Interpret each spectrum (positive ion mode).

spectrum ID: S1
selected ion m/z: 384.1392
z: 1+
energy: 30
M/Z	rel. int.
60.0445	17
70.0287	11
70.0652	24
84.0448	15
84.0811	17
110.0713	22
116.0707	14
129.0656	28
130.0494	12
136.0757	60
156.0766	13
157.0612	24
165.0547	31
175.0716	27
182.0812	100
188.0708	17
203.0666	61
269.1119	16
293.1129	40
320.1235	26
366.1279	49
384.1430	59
Neutral losses: H2O to 366.1279, CH2O2 + H2O to 320.1235. By mass alone: 157.0612 C6H9N2O3+, 136.0757 C8H10NO+, 129.0656 C5H9N2O2+, 110.0713 C5H8N3+, 70.0652 C4H8N+. Commonly read as 136.0757 (tyrosine immonium), 110.0713 (histidine immonium), 70.0652 (proline immonium), though other structures fit. tR 175 s.

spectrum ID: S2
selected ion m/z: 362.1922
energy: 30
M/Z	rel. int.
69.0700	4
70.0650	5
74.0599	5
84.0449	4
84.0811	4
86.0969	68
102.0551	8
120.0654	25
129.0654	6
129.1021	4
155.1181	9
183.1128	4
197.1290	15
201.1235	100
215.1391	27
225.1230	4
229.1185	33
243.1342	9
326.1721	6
Tentative composition C15H28N3O7+. The call may need more than this one scan. Confidence 0.66. The spectrum may be mixed. tR 176 s.

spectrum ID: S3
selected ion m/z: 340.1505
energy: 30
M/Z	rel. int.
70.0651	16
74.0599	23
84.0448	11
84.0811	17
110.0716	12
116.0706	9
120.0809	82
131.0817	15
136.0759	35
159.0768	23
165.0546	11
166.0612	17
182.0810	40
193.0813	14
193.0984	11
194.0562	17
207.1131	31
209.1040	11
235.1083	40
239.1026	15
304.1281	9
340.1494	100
Tentatively Phe-Ser-Ser, NC(Cc1ccccc1)C(=O)NC(CO)C(=O)NC(CO)C(=O)O or a related isomer (C15H21N3O6, [M+H]+). Likely class: Polypeptides. Confidence 0.52. tR 176 s.
Structure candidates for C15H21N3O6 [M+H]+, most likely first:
  Phe-Ser-Ser, NC(Cc1ccccc1)C(=O)NC(CO)C(=O)NC(CO)C(=O)O 36%
  not listed 64%

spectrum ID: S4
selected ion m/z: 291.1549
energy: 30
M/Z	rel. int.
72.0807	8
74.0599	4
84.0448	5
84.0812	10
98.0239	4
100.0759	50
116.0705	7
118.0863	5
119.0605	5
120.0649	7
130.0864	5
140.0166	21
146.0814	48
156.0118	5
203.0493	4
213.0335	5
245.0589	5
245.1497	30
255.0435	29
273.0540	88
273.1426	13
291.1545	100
Ion formula C12H23N2O6+; adduct and structure open. tR 178 s.

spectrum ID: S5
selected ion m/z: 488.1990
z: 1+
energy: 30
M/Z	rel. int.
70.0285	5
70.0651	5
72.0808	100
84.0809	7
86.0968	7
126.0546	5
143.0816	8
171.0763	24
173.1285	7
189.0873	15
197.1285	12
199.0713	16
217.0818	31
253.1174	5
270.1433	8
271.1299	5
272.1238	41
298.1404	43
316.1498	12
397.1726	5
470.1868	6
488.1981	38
Tentative formulas, best first: C19H30N5O10+ 0.64. If right, neutral C19H29N5O10, [M+H]+. By mass alone: 171.0763 C7H11N2O3+, 143.0816 C6H11N2O2+, 86.0968 C5H12N+, 84.0809 C5H10N+, 72.0808 C4H10N+. tR 178 s.

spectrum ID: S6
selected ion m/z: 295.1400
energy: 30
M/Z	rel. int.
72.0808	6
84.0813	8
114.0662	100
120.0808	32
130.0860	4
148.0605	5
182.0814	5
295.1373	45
Tentative composition C13H19N4O4+. Confidence 0.51. tR 189 s.

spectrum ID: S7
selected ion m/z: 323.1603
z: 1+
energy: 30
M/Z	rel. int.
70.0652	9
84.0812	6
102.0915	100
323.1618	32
Tentative composition C16H23N2O5+. A better scan would help confirm this. Confidence 0.88. tR 189 s.

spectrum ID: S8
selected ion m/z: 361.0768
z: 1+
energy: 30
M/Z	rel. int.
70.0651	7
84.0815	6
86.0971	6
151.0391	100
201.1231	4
Tentative composition C14H17O11+. Confidence 0.57. tR 190 s.

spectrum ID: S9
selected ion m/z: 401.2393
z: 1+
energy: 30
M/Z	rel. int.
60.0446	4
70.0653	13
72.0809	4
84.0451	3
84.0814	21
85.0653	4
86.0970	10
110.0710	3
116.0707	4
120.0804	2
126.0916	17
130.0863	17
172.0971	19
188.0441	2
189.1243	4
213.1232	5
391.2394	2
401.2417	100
Tentative composition C18H33N4O6+. The call may need more than this one scan. Confidence 0.71. tR 193 s.

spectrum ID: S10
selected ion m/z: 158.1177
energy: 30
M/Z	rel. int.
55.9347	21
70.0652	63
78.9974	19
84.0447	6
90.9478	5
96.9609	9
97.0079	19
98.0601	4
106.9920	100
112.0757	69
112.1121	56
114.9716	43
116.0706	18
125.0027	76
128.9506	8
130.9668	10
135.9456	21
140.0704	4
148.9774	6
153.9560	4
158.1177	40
Tentative composition C8H16NO2+. The call may need more than this one scan. Some main peaks are unassigned, so the spectrum may be mixed. The spectrum may be mixed. tR 194 s.

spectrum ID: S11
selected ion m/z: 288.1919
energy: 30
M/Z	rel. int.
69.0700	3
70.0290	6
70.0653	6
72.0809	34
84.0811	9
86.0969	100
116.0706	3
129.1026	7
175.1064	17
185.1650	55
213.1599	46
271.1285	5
Tentatively Ile-Val-Gly, CCC(C)C(N)C(=O)NC(C(=O)NCC(=O)O)C(C)C or a related isomer (C13H25N3O4, [M+H]+). Likely class: Polypeptides. Confidence 0.51. tR 194 s.
Structure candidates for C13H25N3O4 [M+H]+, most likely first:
  Ile-Val-Gly, CCC(C)C(N)C(=O)NC(C(=O)NCC(=O)O)C(C)C 43%
  Val-Ile-Gly, CCC(C)C(NC(=O)C(N)C(C)C)C(=O)NCC(=O)O 4%
  not listed 53%

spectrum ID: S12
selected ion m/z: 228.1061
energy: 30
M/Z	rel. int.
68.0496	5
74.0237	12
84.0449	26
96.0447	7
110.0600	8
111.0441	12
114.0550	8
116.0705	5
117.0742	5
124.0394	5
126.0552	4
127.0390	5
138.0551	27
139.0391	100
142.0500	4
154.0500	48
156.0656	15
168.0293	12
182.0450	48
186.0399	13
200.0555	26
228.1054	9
Tentatively PyroGlu-Pro, O=C1CCC(C(=O)N2CCCC2C(=O)O)N1 or a related isomer (C10H14N2O4, [M+H]+). Likely class: Carboxylic acids and derivatives. The selected precursor is its M+1 isotope peak. Confidence 0.54. The spectrum may be mixed. tR 195 s.

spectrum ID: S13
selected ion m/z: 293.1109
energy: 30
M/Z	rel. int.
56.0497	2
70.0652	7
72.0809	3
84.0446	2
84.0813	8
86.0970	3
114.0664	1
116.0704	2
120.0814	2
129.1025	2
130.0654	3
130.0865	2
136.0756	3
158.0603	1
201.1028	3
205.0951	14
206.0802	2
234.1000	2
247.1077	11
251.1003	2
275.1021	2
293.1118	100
C12H18N2NaO5+; most likely C12H18N2O5 as [M+Na]+. No structure assigned. Likely class: Carboxylic acids and derivatives. Another ion of the same compound would help confirm this. Confidence 0.81. tR 196 s.

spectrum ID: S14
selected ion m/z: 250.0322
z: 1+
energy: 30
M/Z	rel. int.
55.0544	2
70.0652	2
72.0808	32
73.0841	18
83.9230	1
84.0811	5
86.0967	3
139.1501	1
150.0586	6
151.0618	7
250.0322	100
Ion formula C9H9NNaO6+; adduct and structure open. Another ion of the same compound would help confirm this. tR 197 s.

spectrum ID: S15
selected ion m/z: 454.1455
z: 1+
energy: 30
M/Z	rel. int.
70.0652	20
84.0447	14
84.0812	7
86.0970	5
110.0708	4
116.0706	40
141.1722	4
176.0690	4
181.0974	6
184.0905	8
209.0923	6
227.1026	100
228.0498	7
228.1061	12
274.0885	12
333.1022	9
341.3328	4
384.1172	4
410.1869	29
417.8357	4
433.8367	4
By mass alone: 116.0706 C5H10NO2+, 84.0812 C5H10N+, 84.0447 C4H6NO+, 70.0652 C4H8N+. Commonly read as 70.0652 (proline immonium), though other structures fit. tR 198 s.

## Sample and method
Instrument: Thermo Q Exactive Orbitrap
Run type: pooled QC
Run details: material: Feces; chromatography: Reversed phase; Thermo Hypersil GOLD aQ (100 x 2.1mm,1.9um)
Title: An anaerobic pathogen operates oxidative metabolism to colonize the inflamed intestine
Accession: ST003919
